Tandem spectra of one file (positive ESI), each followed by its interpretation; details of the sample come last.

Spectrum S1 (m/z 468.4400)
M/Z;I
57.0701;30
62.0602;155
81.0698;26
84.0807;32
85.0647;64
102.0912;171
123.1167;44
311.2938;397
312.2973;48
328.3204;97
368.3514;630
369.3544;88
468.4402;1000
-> Likely CCCCCCCCCCCCCCCCCC(=O)OCCN1C(C)(C)CC(O)CC1(C)C or a close isomer (C29H57NO3, [M+H]+). Likely class: Fatty Acyls. Retention 8.0 min.
Annotated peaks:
57.0701 C4H9+
62.0602 C2H8NO+
81.0698 C6H9+
84.0807 C5H10N+
85.0647 C5H9O+
102.0912 C5H12NO+
123.1167 C9H15+
311.2938 C20H39O2+ loss of C9H19NO
328.3204 C20H42NO2+ loss of C9H16O
368.3514 C23H46NO2+ loss of C6H12O
468.4402 C29H58NO3+ (precursor)
Structure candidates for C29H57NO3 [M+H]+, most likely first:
CCCCCCCCCCCCCCCCCC(=O)OCCN1C(C)(C)CC(O)CC1(C)C 0.71
none of these 0.29

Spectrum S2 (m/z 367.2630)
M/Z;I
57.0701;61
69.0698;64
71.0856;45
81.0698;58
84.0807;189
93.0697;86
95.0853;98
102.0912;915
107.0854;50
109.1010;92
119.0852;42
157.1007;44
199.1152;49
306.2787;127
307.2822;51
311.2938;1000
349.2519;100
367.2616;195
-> Fragments with one fitting formula: 109.1010 C8H13+, 107.0854 C8H11+, 102.0912 C5H12NO+, 95.0853 C7H11+, 93.0697 C7H9+, 84.0807 C5H10N+, 81.0698 C6H9+, 69.0698 C5H9+, 57.0701 C4H9+. Retention 8.0 min.

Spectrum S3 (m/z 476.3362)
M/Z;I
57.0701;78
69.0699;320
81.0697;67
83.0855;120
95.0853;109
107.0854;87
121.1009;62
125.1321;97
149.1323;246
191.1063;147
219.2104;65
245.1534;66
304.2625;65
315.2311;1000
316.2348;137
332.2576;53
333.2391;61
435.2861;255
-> Tentatively Chaxine B, CC(C)C(C)C=CC(C)C1CCC2C(=CC(=O)OC3(C)CCC(O)CC3=O)C(=O)CCC21C or a related isomer (C28H42O5, [M+NH4]+). Likely class: Prenol lipids. Retention 8.1 min.
Annotated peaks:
57.0701 C4H9+
69.0699 C5H9+
81.0697 C6H9+
83.0855 C6H11+
95.0853 C7H11+
107.0854 C8H11+
121.1009 C9H13+
125.1321 C9H17+
149.1323 C11H17+
191.1063 C12H15O2+
219.2104 C16H27+
245.1534 C16H21O2+
304.2625 C20H34NO+ loss of C8H12O4
315.2311 C21H31O2+ loss of C7H15NO3
332.2576 C21H34NO2+ loss of C7H12O3
Structure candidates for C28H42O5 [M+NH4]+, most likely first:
Chaxine B, CC(C)C(C)C=CC(C)C1CCC2C(=CC(=O)OC3(C)CCC(O)CC3=O)C(=O)CCC21C 0.41
CC(C)C(C)C=CC(C)C1CCC2C(=CC(=O)OC3CCC(C)(O)C(=O)C3)C(=O)CCC21C 0.06
none of these 0.53

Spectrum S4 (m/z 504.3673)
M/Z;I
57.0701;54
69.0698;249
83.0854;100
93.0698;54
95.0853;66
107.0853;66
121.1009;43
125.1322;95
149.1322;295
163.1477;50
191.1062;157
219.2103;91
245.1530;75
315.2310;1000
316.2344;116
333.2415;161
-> Likely formula C30H46O5 ([M+NH4]+, ion C30H50NO5+). Retention 8.1 min.
Annotated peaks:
57.0701 C4H9+
69.0698 C5H9+
83.0854 C6H11+
93.0698 C7H9+
95.0853 C7H11+
107.0853 C8H11+
121.1009 C9H13+
125.1322 C9H17+
149.1322 C11H17+
163.1477 C12H19+
191.1062 C12H15O2+
219.2103 C16H27+
245.1530 C16H21O2+
315.2310 C21H31O2+ loss of C9H19NO3
333.2415 C21H33O3+ loss of C9H17NO2

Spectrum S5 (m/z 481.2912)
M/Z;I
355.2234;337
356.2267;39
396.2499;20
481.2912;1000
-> Likely formula C28H42O5 ([M+Na]+, ion C28H42NaO5+). Likely class: Prenol lipids. Retention 8.1 min.
Annotated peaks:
355.2234 C21H32NaO3+ loss of C7H10O2
481.2912 C28H42NaO5+ (precursor)
Structure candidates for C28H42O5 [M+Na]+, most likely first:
Chaxine B, CC(C)C(C)C=CC(C)C1CCC2C(=CC(=O)OC3(C)CCC(O)CC3=O)C(=O)CCC21C 0.30
CC(C)C(C)C=CC(C)C1CCC2C(=CC(=O)OC3CCC(C)(O)C(=O)C3)C(=O)CCC21C 0.05
none of these 0.65

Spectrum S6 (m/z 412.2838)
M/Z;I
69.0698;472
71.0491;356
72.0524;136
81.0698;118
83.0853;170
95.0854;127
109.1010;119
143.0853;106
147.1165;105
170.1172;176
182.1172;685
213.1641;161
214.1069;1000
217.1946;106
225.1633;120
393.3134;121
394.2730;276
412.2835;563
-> Ion formula probably C26H38NO3+. Retention 8.2 min.
Annotated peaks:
69.0698 C5H9+
71.0491 C4H7O+
81.0698 C6H9+
83.0853 C6H11+
95.0854 C7H11+
109.1010 C8H13+
143.0853 C11H11+
147.1165 C11H15+
170.1172 C9H16NO2+
182.1172 C10H16NO2+
213.1641 C16H21+ loss of C10H17NO3
217.1946 C16H25+ loss of C10H13NO3
225.1633 C17H21+ loss of C9H17NO3
394.2730 C26H36NO2+ loss of H2O
412.2835 C26H38NO3+ (precursor)

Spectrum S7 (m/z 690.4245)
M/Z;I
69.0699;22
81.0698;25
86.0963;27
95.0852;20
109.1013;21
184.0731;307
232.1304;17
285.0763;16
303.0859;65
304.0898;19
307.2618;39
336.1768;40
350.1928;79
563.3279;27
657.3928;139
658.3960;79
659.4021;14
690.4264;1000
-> Fragments with one fitting formula: 109.1013 C8H13+, 95.0852 C7H11+, 86.0963 C5H12N+, 81.0698 C6H9+, 69.0699 C5H9+. Retention 8.0 min.

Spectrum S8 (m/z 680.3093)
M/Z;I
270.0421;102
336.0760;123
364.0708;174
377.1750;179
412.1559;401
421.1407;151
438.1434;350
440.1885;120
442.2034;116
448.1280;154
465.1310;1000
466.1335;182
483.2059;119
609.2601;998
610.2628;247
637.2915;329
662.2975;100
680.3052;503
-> Mass differences fit H2O to 662.2975. Retention 8.2 min.

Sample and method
Organism: Alternaria
MS platform: Q Exactive
Study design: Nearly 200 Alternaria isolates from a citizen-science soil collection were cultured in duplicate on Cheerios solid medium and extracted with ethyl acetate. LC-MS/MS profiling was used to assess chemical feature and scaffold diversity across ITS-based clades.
Extract: ethyl acetate
Method: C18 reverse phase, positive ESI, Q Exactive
Time: 3 weeks
Material: fungal culture extract
Study: Chemical and Genetic Fungal Diversity
